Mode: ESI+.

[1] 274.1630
71.0495; 38 <C4H7O+>
72.0811; 44 <C4H10N+>
84.0445; 38 <C4H6NO+>
84.0810; 81 <C5H10N+>
86.0966; 61 <C5H12N+>
130.0499; 44 <C5H8NO3+>
153.0659; 55
157.0432; 69
171.0765; 100
274.1626; 44 <C13H24NO5+ (precursor)>
What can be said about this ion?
Tentative composition C13H24NO5+. This scan alone may not settle the call. (p = 0.57). Observed at 0.7 min.

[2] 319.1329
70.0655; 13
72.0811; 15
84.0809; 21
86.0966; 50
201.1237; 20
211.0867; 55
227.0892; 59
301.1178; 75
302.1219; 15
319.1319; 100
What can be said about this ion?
Low-mass fragments fit 86.0966 C5H12N+, 84.0809 C5H10N+, 72.0811 C4H10N+, 70.0655 C4H8N+. Often a marker: 86.0966 (leucine or isoleucine immonium), 84.0809 (lysine or pipecolate immonium), 70.0655 (proline immonium); isomers are possible. Observed at 0.7 min.

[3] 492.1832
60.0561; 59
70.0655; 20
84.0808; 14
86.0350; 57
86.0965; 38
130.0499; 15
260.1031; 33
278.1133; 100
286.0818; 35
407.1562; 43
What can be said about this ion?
Low-mass fragments fit 130.0499 C5H8NO3+, 86.0965 C5H12N+, 84.0808 C5H10N+, 70.0655 C4H8N+. Often a marker: 86.0965 (leucine or isoleucine immonium), 70.0655 (proline immonium); isomers are possible. Tentative formulas, best first: C19H30N3O12+ (96% of fragment height). Observed at 0.7 min.

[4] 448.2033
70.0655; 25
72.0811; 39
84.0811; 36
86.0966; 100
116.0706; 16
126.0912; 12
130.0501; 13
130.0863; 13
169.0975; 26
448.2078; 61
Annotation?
Low-mass fragments fit 130.0501 C5H8NO3+, 116.0706 C5H10NO2+, 86.0966 C5H12N+, 84.0811 C5H10N+, 72.0811 C4H10N+, 70.0655 C4H8N+. Often a marker: 86.0966 (leucine or isoleucine immonium), 84.0811 (lysine or pipecolate immonium), 70.0655 (proline immonium); isomers are possible. Observed at 0.7 min.

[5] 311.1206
70.0655; 5 <C4H8N+>
84.0809; 4 <C5H10N+>
140.0683; 7 <C5H11NNaO2+>
152.0321; 4 <C5H7NNaO3+>
194.0424; 31 <C7H9NNaO4+>
206.0782; 5 <C9H13NNaO3+>
223.1058; 7 <C9H16N2NaO3+ loss of C3H4O3>
251.1000; 5 <C10H16N2NaO4+ loss of C2H4O2>
269.1105; 3 <C10H18N2NaO5+ loss of C2H2O>
311.1208; 100 <C12H20N2NaO6+ (precursor)>
What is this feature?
Tentative composition C12H20N2NaO6+. (p = 0.54). Observed at 0.7 min.

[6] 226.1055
70.0655; 21 <C4H8N+>
84.0446; 16 <C4H6NO+>
116.0706; 27 <C5H10NO2+>
126.0550; 17 <C6H8NO2+>
136.0758; 21 <C8H10NO+ loss of C3H6O3>
180.0656; 24 <C9H10NO3+ loss of C2H6O>
180.1135; 16
182.0813; 43 <C9H12NO3+ loss of C2H4O>
183.0442; 24
226.1059; 100 <C11H16NO4+ (precursor)>
Best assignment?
Tentative composition C11H16NO4+. This scan alone may not settle the call. (p = 0.85). Observed at 0.7 min.

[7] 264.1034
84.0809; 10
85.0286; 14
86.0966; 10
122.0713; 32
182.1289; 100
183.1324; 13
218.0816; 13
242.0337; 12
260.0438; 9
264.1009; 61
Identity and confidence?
Low-mass fragments fit 86.0966 C5H12N+, 85.0286 C4H5O2+, 84.0809 C5H10N+. Observed at 0.7 min.

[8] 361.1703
70.0655; 17 <C4H8N+>
72.0811; 13 <C4H10N+>
84.0809; 16 <C5H10N+>
86.0966; 100 <C5H12N+>
116.0707; 16 <C5H10NO2+>
132.0656; 9 <C5H10NO3+>
147.0443; 8 <C9H7O2+>
189.1236; 9 <C8H17N2O3+>
215.1393; 9 <C10H19N2O3+>
243.1337; 8 <C11H19N2O4+>
Annotation?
Tentative composition C14H25N4O7+. (p = 0.59). Observed at 0.7 min.

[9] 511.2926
70.0656; 29 <C4H8N+>
84.0808; 30 <C5H10N+>
86.0965; 18 <C5H12N+>
112.1121; 27 <C7H14N+>
116.0706; 26 <C5H10NO2+>
129.1387; 19 <C7H17N2+>
155.1180; 66 <C8H15N2O+>
265.0859; 61 <C17H13O3+>
493.2805; 31 <C28H37N4O4+ loss of H2O>
511.2921; 100 <C28H39N4O5+ (precursor)>
Identity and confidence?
Tentative composition C28H39N4O5+. This scan alone may not settle the call. (p = 0.71). Observed at 0.7 min.

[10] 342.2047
70.0655; 61 <C4H8N+>
72.0812; 25 <C4H10N+>
84.0809; 42 <C5H10N+>
86.0966; 45 <C5H12N+>
107.0494; 30 <C7H7O+>
110.0714; 67 <C5H8N3+>
116.0707; 48 <C5H10NO2+>
156.0769; 23 <C6H10N3O2+>
296.1960; 25 <C15H26N3O3+ loss of CH2O2>
342.2026; 100 <C16H28N3O5+ (precursor)>
Identity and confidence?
Tentative composition C16H28N3O5+. (p = 0.75). Observed at 0.8 min.

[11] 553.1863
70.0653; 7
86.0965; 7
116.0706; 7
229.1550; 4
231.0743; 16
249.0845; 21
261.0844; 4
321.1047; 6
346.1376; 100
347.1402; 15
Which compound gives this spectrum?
Low-mass fragments fit 116.0706 C5H10NO2+, 86.0965 C5H12N+, 70.0653 C4H8N+. Tentative formulas, best first: C21H33N2O15+ (97% of fragment height). Observed at 0.8 min.

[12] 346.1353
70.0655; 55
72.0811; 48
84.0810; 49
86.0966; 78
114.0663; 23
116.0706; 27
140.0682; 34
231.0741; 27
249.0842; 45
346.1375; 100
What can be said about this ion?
Low-mass fragments fit 116.0706 C5H10NO2+, 86.0966 C5H12N+, 84.0810 C5H10N+, 72.0811 C4H10N+, 70.0655 C4H8N+. Often a marker: 86.0966 (leucine or isoleucine immonium), 84.0810 (lysine or pipecolate immonium), 70.0655 (proline immonium); isomers are possible. Observed at 0.8 min.

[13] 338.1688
70.0655; 20 <C4H8N+>
84.0810; 53 <C5H10N+>
86.0965; 19 <C5H12N+>
120.0808; 20 <C8H10N+>
130.0862; 34 <C6H12NO2+>
146.0600; 25 <C9H8NO+>
167.0817; 30 <C8H11N2O2+>
177.1023; 20 <C10H13N2O+>
232.1083; 22 <C12H14N3O2+>
338.1699; 100 <C16H24N3O5+ (precursor)>
What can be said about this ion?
Tentative composition C16H24N3O5+. This scan alone may not settle the call. (p = 0.71). Observed at 0.8 min.

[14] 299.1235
178.0863; 36 <C10H12NO2+>
192.0290; 32
194.0811; 56 <C10H12NO3+>
221.0922; 42 <C11H13N2O3+ loss of C2H6O3>
222.0763; 100 <C11H12NO4+ loss of C2H7NO2>
236.0917; 26 <C12H14NO4+ loss of CH5NO2>
239.1025; 35 <C11H15N2O4+ loss of C2H4O2>
246.0760; 45 <C13H12NO4+ loss of 2 H2O + NH3>
262.0709; 26
264.0864; 94 <C13H14NO5+ loss of H2O + NH3>
What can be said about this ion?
The ion is C13H19N2O6+. This scan alone may not settle the call. (p = 0.91). Observed at 0.8 min.

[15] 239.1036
70.0655; 32 <C4H8N+>
84.0809; 37 <C5H10N+>
87.0442; 42 <C4H7O2+>
146.0965; 31 <C10H12N+ loss of CH3NO4>
152.0706; 37 <C8H10NO2+ loss of C3H5NO2>
155.1180; 41 <C8H15N2O+ loss of C3O3>
178.0863; 39 <C10H12NO2+ loss of CH3NO2>
192.1019; 71
194.0811; 100 <C10H12NO3+ loss of CH3NO>
222.0766; 41 <C11H12NO4+ loss of NH3>
What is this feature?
Ion C11H15N2O4+, likely [M+H]+ of C11H14N2O4; structure open. (p = 0.77). Observed at 0.8 min.

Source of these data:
Species: Mus musculus
MS platform: Q Exactive
Preparation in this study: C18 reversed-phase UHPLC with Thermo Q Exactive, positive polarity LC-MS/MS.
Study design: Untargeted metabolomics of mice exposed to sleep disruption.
Sample: strain: C57BL/6N; method: C18 reversed-phase UHPLC, positive mode, Q Exactive; treatment: sleep disruption (group not specified)
Dataset: ONR MouseStudy
